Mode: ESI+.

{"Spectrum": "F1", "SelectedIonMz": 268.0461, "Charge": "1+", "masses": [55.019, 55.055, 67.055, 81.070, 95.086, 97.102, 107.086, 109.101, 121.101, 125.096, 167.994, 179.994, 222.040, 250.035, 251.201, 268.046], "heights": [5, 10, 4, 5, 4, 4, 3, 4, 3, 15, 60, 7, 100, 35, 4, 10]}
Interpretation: [M+H]+ of C12H13NO2S2; best candidate, uncertain: 2-(1,3-benzothiazol-2-ylsulfanyl)pentanoic acid, CCCC(Sc1nc2ccccc2s1)C(=O)O. Likely class: Benzothiazoles. Confidence 0.60. Retention 9.2 min.
Chance of each structure for C12H13NO2S2 [M+H]+: 2-(1,3-benzothiazol-2-ylsulfanyl)pentanoic acid, CCCC(Sc1nc2ccccc2s1)C(=O)O 0.60; other 0.40
Assigned peaks: 55.019 C3H3O+; 55.055 C4H7+; 67.055 C5H7+; 81.070 C6H9+; 167.994 C7H6NS2+; 179.994 C8H6NS2+; 222.040 C11H12NS2+; 250.035 C12H12NOS2+; 268.046 C12H14NO2S2+ (precursor)

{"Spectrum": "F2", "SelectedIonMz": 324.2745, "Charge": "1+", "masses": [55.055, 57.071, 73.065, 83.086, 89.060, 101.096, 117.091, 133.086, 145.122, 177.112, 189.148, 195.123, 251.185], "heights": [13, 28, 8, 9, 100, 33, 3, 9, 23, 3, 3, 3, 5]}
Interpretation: [M+NH4]+ of C16H34O5; best candidate, uncertain: 1-[2-[2-[2-(2-butoxyethoxy)ethoxy]ethoxy]ethoxy]butane, CCCCOCCOCCOCCOCCOCCCC. Likely class: Organooxygen compounds. Confidence 0.60. Retention 9.2 min.
Chance of each structure for C16H34O5 [M+NH4]+: 1-[2-[2-[2-(2-butoxyethoxy)ethoxy]ethoxy]ethoxy]butane, CCCCOCCOCCOCCOCCOCCCC 0.60; other 0.40
Assigned peaks: 55.055 C4H7+; 57.071 C4H9+; 73.065 C4H9O+; 83.086 C6H11+; 89.060 C4H9O2+; 101.096 C6H13O+; 133.086 C6H13O3+; 145.122 C8H17O2+; 251.185 C12H27O5+

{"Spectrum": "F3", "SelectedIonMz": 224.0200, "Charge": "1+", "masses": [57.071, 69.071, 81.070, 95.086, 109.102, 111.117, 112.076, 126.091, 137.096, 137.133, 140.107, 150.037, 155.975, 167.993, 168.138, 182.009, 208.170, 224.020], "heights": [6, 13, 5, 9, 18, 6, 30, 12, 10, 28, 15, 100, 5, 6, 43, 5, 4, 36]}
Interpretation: Best ion formula, uncertain: C10H10NOS2+. Retention 9.2 min.

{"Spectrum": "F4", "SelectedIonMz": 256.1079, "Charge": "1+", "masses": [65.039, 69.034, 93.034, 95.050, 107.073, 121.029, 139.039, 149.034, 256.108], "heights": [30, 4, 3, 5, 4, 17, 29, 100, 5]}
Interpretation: Small ions: 65.039 C5H5+. No confident formula. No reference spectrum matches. Retention 9.2 min.

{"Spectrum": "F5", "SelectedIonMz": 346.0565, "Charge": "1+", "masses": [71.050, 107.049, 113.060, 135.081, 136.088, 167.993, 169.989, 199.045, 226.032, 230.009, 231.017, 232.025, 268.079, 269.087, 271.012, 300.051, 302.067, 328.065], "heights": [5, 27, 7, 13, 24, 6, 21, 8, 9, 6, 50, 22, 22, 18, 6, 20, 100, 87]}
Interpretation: Best ion formula, uncertain: C17H16NO3S2+. This ion alone may not settle the call. Retention 9.2 min.

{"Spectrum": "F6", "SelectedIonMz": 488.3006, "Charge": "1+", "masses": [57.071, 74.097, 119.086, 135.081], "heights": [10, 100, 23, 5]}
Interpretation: Candidate ion formulas, none certain: C28H42NO6+, score 0.89. Under C28H42NO6+: peaks explained: 135.081 C9H11O+, 119.086 C9H11+, 57.071 C4H9+. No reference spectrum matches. Retention 9.2 min.

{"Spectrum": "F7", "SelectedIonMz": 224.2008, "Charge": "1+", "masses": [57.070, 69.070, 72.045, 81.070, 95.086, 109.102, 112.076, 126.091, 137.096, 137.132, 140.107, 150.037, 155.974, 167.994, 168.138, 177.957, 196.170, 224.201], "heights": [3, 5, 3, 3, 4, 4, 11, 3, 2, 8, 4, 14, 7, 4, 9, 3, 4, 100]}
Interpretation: Likely formula C14H25NO ([M+H]+, ion C14H26NO+). Confidence 0.84. Retention 9.2 min.
Assigned peaks: 57.070 C4H9+; 69.070 C5H9+; 72.045 C3H6NO+; 81.070 C6H9+; 95.086 C7H11+; 109.102 C8H13+; 112.076 C6H10NO+; 126.091 C7H12NO+; 137.096 C9H13O+; 137.132 C10H17+; 140.107 C8H14NO+; 168.138 C10H18NO+; 196.170 C12H22NO+; 224.201 C14H26NO+ (precursor)

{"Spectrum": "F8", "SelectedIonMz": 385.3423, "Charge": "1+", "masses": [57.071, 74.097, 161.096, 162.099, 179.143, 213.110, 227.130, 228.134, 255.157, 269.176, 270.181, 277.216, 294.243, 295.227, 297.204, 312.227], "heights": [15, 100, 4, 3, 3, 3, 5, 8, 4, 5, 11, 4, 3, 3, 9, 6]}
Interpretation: Best ion formula, uncertain: C22H45N2O3+. This ion alone may not settle the call. Confidence 0.72. Retention 9.2 min.
Assigned peaks: 57.071 C4H9+; 74.097 C4H12N+; 161.096 C11H13O+

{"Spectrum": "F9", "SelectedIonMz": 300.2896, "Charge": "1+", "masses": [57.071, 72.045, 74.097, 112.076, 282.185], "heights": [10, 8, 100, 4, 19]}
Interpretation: Likely formula C18H37NO2 ([M+H]+, ion C18H38NO2+). Confidence 0.74. Retention 9.3 min.
Assigned peaks: 57.071 C4H9+; 72.045 C3H6NO+; 74.097 C4H12N+; 112.076 C6H10NO+

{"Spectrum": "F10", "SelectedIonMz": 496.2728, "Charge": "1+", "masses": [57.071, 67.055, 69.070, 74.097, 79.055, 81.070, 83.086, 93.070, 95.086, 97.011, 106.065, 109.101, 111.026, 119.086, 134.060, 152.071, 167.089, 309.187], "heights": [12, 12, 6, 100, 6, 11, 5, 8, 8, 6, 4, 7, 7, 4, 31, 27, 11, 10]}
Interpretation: Likely formula C26H41NO6S ([M+H]+, ion C26H42NO6S+). Confidence 0.84. Retention 9.3 min.
Assigned peaks: 57.071 C4H9+; 67.055 C5H7+; 69.070 C5H9+; 74.097 C4H12N+; 79.055 C6H7+; 81.070 C6H9+; 83.086 C6H11+; 93.070 C7H9+; 95.086 C7H11+; 97.011 C5H5S+; 106.065 C7H8N+; 109.101 C8H13+; 111.026 C6H7S+; 119.086 C9H11+; 134.060 C8H8NO+; 152.071 C8H10NO2+; 167.089 C10H15S+

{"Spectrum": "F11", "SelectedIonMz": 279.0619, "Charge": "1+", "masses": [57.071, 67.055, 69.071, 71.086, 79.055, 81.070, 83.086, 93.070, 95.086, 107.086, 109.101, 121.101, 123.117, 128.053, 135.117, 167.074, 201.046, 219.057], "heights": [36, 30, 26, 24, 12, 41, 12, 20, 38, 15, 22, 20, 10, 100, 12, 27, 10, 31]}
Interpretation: Candidate ion formulas, none certain: C13H15N2OS2+, score 0.67. If right, neutral C13H14N2OS2, [M+H]+. Under C13H15N2OS2+: peaks explained: 128.053 C6H10NS+, 121.101 C9H13+, 107.086 C8H11+, 95.086 C7H11+, 93.070 C7H9+, 83.086 C6H11+, 81.070 C6H9+, 79.055 C6H7+, 71.086 C5H11+, 69.071 C5H9+, 67.055 C5H7+, 57.071 C4H9+. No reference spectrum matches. Retention 9.3 min.

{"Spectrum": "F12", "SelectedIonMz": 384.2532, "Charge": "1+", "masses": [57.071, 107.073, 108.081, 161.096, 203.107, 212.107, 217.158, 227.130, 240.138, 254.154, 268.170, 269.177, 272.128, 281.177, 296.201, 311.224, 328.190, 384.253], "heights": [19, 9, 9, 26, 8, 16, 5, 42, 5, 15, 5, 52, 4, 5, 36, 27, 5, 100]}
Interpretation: Ion formula C24H34NO3+; adduct and structure open. Retention 9.3 min.

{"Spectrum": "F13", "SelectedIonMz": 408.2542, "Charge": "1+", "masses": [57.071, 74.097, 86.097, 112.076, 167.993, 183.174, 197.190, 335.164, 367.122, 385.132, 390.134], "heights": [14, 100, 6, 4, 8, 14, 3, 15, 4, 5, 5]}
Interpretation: Small ions: 86.097 C5H12N+, 74.097 C4H12N+, 57.071 C4H9+. Candidate ion formulas, none certain: C26H34NO3+, score 0.35. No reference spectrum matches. Retention 9.3 min.

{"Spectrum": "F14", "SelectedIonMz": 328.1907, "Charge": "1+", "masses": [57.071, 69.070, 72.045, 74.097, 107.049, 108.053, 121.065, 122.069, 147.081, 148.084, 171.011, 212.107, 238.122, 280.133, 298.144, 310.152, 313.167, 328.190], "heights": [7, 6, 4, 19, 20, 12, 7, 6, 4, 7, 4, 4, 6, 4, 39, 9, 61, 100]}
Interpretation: Ion formula C20H26NO3+; adduct and structure open. Retention 9.3 min.

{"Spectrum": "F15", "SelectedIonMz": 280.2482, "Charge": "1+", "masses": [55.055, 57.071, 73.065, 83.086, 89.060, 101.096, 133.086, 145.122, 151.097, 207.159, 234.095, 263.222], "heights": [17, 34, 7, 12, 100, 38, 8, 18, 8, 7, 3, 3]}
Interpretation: [M+NH4]+ of C14H30O4; best candidate, uncertain: 1-[2-[2-(2-butoxyethoxy)ethoxy]ethoxy]butane, CCCCOCCOCCOCCOCCCC. Likely class: Organooxygen compounds. Confidence 0.60. Retention 9.3 min.
Chance of each structure for C14H30O4 [M+NH4]+: 1-[2-[2-(2-butoxyethoxy)ethoxy]ethoxy]butane, CCCCOCCOCCOCCOCCCC 0.60; other 0.40
Assigned peaks: 55.055 C4H7+; 57.071 C4H9+; 73.065 C4H9O+; 83.086 C6H11+; 101.096 C6H13O+; 145.122 C8H17O2+; 151.097 C6H15O4+; 207.159 C10H23O4+

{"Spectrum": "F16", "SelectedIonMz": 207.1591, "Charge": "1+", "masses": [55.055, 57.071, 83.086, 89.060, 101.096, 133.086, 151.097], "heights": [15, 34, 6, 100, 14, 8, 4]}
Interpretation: [M+H]+ of C10H22O4; probably Triethylene glycol monobutyl ether, CCCCOCCOCCOCCO or a near isomer. Likely class: Organooxygen compounds. Confidence 0.75. Retention 9.3 min.
Chance of each structure for C10H22O4 [M+H]+: Triethylene glycol monobutyl ether, CCCCOCCOCCOCCO 0.46; other 0.54
Assigned peaks: 55.055 C4H7+; 57.071 C4H9+; 83.086 C6H11+; 89.060 C4H9O2+; 101.096 C6H13O+; 133.086 C6H13O3+; 151.097 C6H15O4+

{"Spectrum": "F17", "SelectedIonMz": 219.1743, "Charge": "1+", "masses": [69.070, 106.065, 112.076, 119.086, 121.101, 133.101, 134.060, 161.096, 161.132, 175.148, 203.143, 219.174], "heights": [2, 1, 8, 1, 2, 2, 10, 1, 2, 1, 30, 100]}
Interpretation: Best ion formula, uncertain: C15H23O+. Confidence 0.85. Retention 9.3 min.
Assigned peaks: 69.070 C5H9+; 119.086 C9H11+; 121.101 C9H13+; 133.101 C10H13+; 161.132 C12H17+; 203.143 C14H19O+; 219.174 C15H23O+ (precursor)

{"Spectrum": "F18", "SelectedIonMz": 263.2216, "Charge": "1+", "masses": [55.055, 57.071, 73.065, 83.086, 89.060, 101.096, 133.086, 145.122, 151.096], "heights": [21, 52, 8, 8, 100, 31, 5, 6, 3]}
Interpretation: [M+H]+ of C14H30O4; best candidate, uncertain: 1-[2-[2-(2-butoxyethoxy)ethoxy]ethoxy]butane, CCCCOCCOCCOCCOCCCC. Likely class: Organooxygen compounds. Confidence 0.55. Retention 9.3 min.
Chance of each structure for C14H30O4 [M+H]+: 1-[2-[2-(2-butoxyethoxy)ethoxy]ethoxy]butane, CCCCOCCOCCOCCOCCCC 0.55; other 0.45
Assigned peaks: 55.055 C4H7+; 57.071 C4H9+; 73.065 C4H9O+; 83.086 C6H11+; 101.096 C6H13O+; 145.122 C8H17O2+

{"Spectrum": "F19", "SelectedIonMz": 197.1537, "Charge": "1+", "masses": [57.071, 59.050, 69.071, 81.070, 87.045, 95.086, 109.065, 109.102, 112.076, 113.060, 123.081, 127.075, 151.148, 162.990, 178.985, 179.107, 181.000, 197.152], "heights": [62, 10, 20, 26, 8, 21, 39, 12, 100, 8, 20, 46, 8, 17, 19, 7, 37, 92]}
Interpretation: Small ions: 127.075 C7H11O2+, 123.081 C8H11O+, 113.060 C6H9O2+, 109.102 C8H13+, 109.065 C7H9O+, 95.086 C7H11+, 87.045 C4H7O2+, 81.070 C6H9+, 69.071 C5H9+, 59.050 C3H7O+, 57.071 C4H9+. No confident formula. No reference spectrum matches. Retention 9.3 min.

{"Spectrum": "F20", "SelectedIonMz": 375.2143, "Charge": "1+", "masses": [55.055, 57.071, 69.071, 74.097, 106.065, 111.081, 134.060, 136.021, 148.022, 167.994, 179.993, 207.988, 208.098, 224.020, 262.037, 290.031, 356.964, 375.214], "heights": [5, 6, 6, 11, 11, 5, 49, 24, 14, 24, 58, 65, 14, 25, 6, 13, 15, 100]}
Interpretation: Ion formula C17H36KO6+; adduct and structure open. This ion alone may not settle the call. Some main peaks are unassigned, so the spectrum may be mixed. Retention 9.4 min.

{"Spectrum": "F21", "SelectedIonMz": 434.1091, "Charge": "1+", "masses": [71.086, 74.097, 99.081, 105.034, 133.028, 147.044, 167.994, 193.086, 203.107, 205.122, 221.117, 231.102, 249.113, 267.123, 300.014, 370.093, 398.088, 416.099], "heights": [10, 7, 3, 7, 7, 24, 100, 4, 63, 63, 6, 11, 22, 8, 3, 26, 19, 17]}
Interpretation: Mass differences fit H2O to 416.099, CH2O2 + H2O to 370.093. Candidate ion formulas, none certain: C20H20NO10+, score 0.88. Under C20H20NO10+: fragments: 416.099 C20H18NO9+, 398.088 C20H16NO8+, 370.093 C19H16NO7+, 249.113 C14H17O4+, 231.102 C14H15O3+, 203.107 C13H15O2+, 193.086 C11H13O3+, 147.044 C9H7O2+, 133.028 C8H5O2+, 105.034 C7H5O+, 74.097 C4H12N+, 71.086 C5H11+. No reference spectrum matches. Retention 9.4 min.

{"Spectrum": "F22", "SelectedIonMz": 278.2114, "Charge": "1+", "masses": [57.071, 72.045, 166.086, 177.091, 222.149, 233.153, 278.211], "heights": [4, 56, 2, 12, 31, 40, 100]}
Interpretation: [M+H]+ of C17H27NO2; best candidate, uncertain: 3,5-ditert-butyl-4-hydroxy-N,N-dimethylbenzamide, CN(C)C(=O)c1cc(C(C)(C)C)c(O)c(C(C)(C)C)c1. Likely class: Benzene and substituted derivatives. Confidence 0.50. Retention 9.4 min.
Chance of each structure for C17H27NO2 [M+H]+: 3,5-ditert-butyl-4-hydroxy-N,N-dimethylbenzamide, CN(C)C(=O)c1cc(C(C)(C)C)c(O)c(C(C)(C)C)c1 0.50; other 0.50
Assigned peaks: 57.071 C4H9+; 72.045 C3H6NO+; 177.091 C11H13O2+; 222.149 C13H20NO2+; 233.153 C15H21O2+; 278.211 C17H28NO2+ (precursor)

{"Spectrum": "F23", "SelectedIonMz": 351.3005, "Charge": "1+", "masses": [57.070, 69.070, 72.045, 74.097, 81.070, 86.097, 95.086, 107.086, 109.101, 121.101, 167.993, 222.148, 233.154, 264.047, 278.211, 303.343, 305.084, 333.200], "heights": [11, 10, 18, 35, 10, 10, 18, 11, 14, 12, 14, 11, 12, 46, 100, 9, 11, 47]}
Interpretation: Small ions: 121.101 C9H13+, 109.101 C8H13+, 107.086 C8H11+, 95.086 C7H11+, 86.097 C5H12N+, 81.070 C6H9+, 74.097 C4H12N+, 72.045 C3H6NO+, 69.070 C5H9+, 57.070 C4H9+. No confident formula. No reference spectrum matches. Retention 9.4 min.

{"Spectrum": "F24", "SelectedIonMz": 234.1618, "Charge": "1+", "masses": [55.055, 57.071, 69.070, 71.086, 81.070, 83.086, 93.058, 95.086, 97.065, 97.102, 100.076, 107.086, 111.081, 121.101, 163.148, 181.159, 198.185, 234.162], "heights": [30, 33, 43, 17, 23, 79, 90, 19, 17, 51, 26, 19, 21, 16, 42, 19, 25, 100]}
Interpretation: Best ion formula, uncertain: C12H25ClNO+. Confidence 0.54. Retention 9.4 min.
Chance of each structure for C12H24ClNO [M+H]+: 12-chlorododecanamide, NC(=O)CCCCCCCCCCCCl 0.37; other 0.63
Assigned peaks: 55.055 C4H7+; 57.071 C4H9+; 69.070 C5H9+; 71.086 C5H11+; 81.070 C6H9+; 83.086 C6H11+; 95.086 C7H11+; 97.065 C6H9O+; 97.102 C7H13+; 100.076 C5H10NO+; 107.086 C8H11+; 111.081 C7H11O+; 121.101 C9H13+; 198.185 C12H24NO+; 234.162 C12H25ClNO+ (precursor)

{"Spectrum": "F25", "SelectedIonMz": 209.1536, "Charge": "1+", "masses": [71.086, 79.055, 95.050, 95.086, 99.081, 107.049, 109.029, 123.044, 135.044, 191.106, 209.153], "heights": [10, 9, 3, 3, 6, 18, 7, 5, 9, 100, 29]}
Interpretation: Likely formula C13H20O2 ([M+H]+, ion C13H21O2+). Some main peaks are unassigned, so the spectrum may be mixed. Retention 9.4 min.

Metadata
MS platform: Q Exactive HF
Preparation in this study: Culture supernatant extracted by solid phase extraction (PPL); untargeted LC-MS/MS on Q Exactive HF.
Study design: Exo-metabolomics of culture supernatant from iron oxidizing bacteria, compared with medium blanks. Supernatants were solid phase extracted and analysed by untargeted LC-MS/MS.
Material: culture supernatant
Extract: solid phase extraction (PPL)
Title: Iron Oxidizing Bacteria Exo-Metabolomics
